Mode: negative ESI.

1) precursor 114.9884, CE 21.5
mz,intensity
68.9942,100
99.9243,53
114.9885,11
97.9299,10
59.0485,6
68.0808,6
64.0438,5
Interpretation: Likely inorganic or metal-containing ion. A better scan would help confirm this. The spectrum may be mixed. tR 29.0 min.

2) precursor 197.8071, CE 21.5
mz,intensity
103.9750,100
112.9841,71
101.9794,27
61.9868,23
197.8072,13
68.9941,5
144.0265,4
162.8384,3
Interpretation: Likely inorganic or metal-containing ion. The spectrum may be mixed. tR 28.9 min.

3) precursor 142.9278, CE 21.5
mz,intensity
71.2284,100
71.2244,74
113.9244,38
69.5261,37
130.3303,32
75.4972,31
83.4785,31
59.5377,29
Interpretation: Likely inorganic or metal-containing ion. A better scan would help confirm this. The spectrum may be mixed. tR 29.0 min.

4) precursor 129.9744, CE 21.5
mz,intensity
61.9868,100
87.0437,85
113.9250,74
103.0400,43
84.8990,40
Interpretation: Likely inorganic or metal-containing ion. tR 29.0 min.

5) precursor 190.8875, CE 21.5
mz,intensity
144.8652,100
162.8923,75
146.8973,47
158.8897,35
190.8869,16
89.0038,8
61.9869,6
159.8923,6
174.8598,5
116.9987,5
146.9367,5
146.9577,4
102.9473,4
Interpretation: Likely inorganic or metal-containing ion. The spectrum may be mixed. tR 29.0 min.

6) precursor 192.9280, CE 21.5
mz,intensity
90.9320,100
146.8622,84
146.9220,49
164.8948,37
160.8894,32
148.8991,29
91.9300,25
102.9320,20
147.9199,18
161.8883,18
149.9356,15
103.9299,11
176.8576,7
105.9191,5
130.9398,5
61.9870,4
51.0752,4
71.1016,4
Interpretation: Likely inorganic or metal-containing ion. tR 28.9 min.

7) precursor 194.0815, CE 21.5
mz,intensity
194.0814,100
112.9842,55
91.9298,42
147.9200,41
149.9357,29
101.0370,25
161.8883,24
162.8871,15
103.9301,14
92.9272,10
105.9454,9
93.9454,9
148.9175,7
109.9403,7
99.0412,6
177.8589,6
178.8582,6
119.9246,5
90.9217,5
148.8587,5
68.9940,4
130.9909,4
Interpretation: Likely inorganic or metal-containing ion. The spectrum may be mixed. tR 29.0 min.

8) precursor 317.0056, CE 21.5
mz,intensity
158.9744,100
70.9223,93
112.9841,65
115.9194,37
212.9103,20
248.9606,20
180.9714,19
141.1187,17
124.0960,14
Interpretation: Likely inorganic or metal-containing ion. tR 28.9 min.

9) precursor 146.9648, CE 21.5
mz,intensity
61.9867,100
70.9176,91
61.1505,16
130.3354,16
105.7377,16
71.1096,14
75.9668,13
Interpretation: Likely inorganic or metal-containing ion. A better scan would help confirm this. tR 29.0 min.

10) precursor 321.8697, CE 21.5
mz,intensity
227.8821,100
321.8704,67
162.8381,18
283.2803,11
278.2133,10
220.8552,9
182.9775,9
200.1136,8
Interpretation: Likely inorganic or metal-containing ion. tR 28.9 min.

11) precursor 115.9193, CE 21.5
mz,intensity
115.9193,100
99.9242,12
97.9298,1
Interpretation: Likely inorganic or metal-containing ion. A better scan would help confirm this. tR 28.9 min.

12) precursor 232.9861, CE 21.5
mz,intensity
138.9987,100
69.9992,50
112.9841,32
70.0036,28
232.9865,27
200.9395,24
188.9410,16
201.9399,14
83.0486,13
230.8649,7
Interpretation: Likely inorganic or metal-containing ion. A better scan would help confirm this. The spectrum may be mixed. tR 28.9 min.

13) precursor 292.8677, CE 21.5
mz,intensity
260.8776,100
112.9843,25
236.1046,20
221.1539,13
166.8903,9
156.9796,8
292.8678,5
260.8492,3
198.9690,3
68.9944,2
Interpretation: Likely inorganic or metal-containing ion. tR 28.9 min.

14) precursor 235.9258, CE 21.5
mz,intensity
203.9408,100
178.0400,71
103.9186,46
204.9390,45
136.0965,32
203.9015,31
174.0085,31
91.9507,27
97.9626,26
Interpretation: Likely inorganic or metal-containing ion. tR 28.9 min.

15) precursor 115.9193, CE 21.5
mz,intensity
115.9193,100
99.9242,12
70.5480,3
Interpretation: Likely inorganic or metal-containing ion. A better scan would help confirm this. tR 29.0 min.

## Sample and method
Organism: Solanum lycopersicum
Mass spectrometer: Thermo Q Exactive Plus Orbitrap
This injection: method: C30 reversed phase, negative mode; material: roots; extract: isopropanol/chloroform/methanol lipid extraction; treatment: hypoxia (48 h waterlogging); strain: Moneymaker
Study: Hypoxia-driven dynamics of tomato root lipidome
